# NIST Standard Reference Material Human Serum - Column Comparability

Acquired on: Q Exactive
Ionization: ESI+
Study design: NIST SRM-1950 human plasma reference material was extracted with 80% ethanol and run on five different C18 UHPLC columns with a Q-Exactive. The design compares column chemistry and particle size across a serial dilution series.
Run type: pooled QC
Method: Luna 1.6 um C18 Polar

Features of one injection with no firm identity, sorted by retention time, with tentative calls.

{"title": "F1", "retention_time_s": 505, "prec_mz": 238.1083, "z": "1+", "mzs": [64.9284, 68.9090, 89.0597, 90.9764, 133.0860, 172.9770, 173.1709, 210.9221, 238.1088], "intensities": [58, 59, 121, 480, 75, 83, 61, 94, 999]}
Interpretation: Not annotated.

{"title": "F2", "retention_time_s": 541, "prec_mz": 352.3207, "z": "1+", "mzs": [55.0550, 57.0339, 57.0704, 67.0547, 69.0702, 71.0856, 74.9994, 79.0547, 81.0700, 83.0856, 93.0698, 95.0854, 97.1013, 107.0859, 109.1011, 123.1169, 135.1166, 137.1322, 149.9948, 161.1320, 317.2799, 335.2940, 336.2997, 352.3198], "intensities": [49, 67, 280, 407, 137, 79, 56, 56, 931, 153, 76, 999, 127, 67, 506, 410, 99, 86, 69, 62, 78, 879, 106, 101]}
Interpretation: A weak lead: FA 22:3, C22H38O2, [M+NH4]+.
Annotated peaks: 55.0550 C4H7+; 57.0339 C3H5O+; 57.0704 C4H9+; 67.0547 C5H7+; 69.0702 C5H9+; 71.0856 C5H11+; 79.0547 C6H7+; 81.0700 C6H9+; 83.0856 C6H11+; 93.0698 C7H9+; 95.0854 C7H11+; 97.1013 C7H13+; 107.0859 C8H11+; 109.1011 C8H13+; 123.1169 C9H15+; 135.1166 C10H15+; 137.1322 C10H17+; 161.1320 C12H17+ (C10H25NO2 lost); 335.2940 C22H39O2+ (NH3 lost); 352.3198 C22H42NO2+ precursor

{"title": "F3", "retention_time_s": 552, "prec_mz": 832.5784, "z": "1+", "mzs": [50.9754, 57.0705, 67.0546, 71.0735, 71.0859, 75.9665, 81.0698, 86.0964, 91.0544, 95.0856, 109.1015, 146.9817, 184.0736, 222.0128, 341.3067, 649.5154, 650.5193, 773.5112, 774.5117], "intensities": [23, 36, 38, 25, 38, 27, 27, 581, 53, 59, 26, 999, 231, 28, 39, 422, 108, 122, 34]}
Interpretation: Ion C46H84NNaO8P+, likely [M+Na]+ of C46H84NO8P; structure open.
Annotated peaks: 86.0964 C5H12N+; 91.0544 C7H7+; 95.0856 C7H11+; 146.9817 C2H5NaO4P+; 773.5112 C43H75NaO8P+ (C3H9N lost)

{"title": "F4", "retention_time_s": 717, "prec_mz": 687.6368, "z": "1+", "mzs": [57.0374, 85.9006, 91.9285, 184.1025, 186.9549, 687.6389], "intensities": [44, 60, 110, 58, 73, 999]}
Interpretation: Likely inorganic or metal-containing ion.

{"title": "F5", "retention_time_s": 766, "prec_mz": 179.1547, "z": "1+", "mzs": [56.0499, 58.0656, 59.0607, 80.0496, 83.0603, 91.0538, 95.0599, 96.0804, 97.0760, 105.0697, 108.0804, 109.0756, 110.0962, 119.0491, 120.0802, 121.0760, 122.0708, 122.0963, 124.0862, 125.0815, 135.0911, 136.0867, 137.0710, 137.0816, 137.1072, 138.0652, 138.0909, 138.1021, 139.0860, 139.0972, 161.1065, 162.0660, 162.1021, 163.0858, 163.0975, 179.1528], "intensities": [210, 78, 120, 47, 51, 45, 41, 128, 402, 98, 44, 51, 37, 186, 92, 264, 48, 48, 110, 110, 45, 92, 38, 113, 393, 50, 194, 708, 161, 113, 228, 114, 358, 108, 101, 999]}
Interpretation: Tentative composition C11H19N2+.
